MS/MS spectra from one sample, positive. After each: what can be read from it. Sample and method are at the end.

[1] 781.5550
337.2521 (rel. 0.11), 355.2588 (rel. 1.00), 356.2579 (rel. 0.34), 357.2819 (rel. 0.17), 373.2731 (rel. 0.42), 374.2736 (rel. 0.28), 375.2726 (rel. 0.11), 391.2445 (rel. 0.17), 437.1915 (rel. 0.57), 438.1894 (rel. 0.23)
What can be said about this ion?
Tentative composition C48H77O8+. Some main peaks are unassigned, so the spectrum may be mixed. RT = 360 s

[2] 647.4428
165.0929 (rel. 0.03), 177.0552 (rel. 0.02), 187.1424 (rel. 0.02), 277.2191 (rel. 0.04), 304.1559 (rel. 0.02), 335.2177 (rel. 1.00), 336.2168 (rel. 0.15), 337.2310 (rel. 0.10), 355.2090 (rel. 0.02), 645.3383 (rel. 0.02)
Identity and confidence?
Tentative composition C36H64NaO8+. RT = 365 s.
Peak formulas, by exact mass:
- 335.2177 = C18H32NaO4+
- 337.2310 = C18H34NaO4+

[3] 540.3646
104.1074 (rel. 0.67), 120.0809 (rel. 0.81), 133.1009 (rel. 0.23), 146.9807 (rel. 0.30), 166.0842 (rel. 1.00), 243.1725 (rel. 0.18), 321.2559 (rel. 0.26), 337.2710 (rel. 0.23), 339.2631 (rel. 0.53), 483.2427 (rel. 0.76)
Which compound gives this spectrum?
Likely Phenylalanine conjugated chenodeoxycholic acid, CC(CCC(=O)NC(Cc1ccccc1)C(=O)O)C1CCC2C3C(O)CC4CC(O)CCC4(C)C3CCC12C or a close isomer (C33H49NO5, [M+H]+). Likely class: Steroids and steroid derivatives. RT = 391 s.
Peak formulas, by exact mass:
- 104.1074 = C5H14NO+
- 120.0809 = C8H10N+
- 133.1009 = C10H13+
- 243.1725 = C17H23O+
- 321.2559 = C24H33+
- 337.2710 = C21H37O3+
Possible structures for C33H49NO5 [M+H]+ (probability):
- 9% Phe-DCA, CC(CCC(=O)NC(Cc1ccccc1)C(=O)O)C1CCC2C3CCC4CC(O)CCC4(C)C3CC(O)C12C
- 7% Phenylalanine conjugated chenodeoxycholic acid, CC(CCC(=O)NC(Cc1ccccc1)C(=O)O)C1CCC2C3C(O)CC4CC(O)CCC4(C)C3CCC12C
- 84% something else

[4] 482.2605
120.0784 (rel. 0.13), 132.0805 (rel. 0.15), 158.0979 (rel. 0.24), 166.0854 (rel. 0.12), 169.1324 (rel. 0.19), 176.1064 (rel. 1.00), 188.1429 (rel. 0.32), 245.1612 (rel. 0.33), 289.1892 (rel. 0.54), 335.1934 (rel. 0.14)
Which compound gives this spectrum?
Unassigned. RT = 315 s

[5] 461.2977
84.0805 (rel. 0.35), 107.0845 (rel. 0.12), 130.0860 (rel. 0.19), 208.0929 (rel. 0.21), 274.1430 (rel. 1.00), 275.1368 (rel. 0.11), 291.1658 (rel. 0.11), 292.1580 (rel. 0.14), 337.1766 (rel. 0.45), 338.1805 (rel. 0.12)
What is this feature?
By mass alone: 84.0805 C5H10N+. RT = 318 s

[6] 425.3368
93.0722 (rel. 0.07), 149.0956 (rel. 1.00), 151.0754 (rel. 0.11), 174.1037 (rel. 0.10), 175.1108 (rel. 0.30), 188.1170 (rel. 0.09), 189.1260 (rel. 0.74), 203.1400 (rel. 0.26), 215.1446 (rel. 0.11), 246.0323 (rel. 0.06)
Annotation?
Tentatively alpha-Tocotrienol, CC(C)=CCCC(C)=CCCC(C)=CCCC1(C)CCc2c(C)c(O)c(C)c(C)c2O1 or a related isomer (C29H44O2, [M+H]+). Likely class: Prenol lipids. RT = 405 s.
Peak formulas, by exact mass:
- 149.0956 = C10H13O+
- 151.0754 = C9H11O2+
- 175.1108 = C12H15O+
- 189.1260 = C13H17O+
- 215.1446 = C15H19O+
Possible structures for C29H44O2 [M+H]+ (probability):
- 42% alpha-Tocotrienol, CC(C)=CCCC(C)=CCCC(C)=CCCC1(C)CCc2c(C)c(O)c(C)c(C)c2O1
- 10% CC(=CCCC(C)=CCCC(C)=CCCC1(C)CCc2c(C)cc(C)c(C)c2O1)CO (in silico)
- 48% something else

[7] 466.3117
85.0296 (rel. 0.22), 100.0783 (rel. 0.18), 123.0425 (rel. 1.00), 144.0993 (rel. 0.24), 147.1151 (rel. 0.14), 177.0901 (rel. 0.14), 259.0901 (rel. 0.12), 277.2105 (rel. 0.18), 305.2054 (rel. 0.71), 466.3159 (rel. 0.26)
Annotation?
Tentative composition C26H44NO6+. This scan alone may not settle the call. RT = 334 s.
Peak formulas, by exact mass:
- 85.0296 = C4H5O2+
- 123.0425 = C7H7O2+
- 147.1151 = C11H15+
- 177.0901 = C11H13O2+
- 466.3159 = C26H44NO6+ (precursor)

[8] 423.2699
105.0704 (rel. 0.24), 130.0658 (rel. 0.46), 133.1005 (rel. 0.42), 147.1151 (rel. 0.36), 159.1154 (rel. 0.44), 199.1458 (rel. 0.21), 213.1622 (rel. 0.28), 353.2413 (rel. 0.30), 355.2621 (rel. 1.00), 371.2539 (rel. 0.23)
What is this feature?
Tentative composition C24H39O6+. RT = 323 s.
Peak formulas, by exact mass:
- 105.0704 = C8H9+
- 133.1005 = C10H13+
- 147.1151 = C11H15+
- 159.1154 = C12H15+
- 199.1458 = C15H19+
- 213.1622 = C16H21+

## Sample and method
Sample origin: Mus musculus
MS platform: maXis
Preparation in this study: Fecal extracts analysed by LC-MS/MS on a maXis qTOF instrument; solvent blanks were run between samples.
Treatment: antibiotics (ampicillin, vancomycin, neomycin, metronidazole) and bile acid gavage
Method: maXis qTOF, LC-MS/MS
Time: before antibiotics
Material: feces
Data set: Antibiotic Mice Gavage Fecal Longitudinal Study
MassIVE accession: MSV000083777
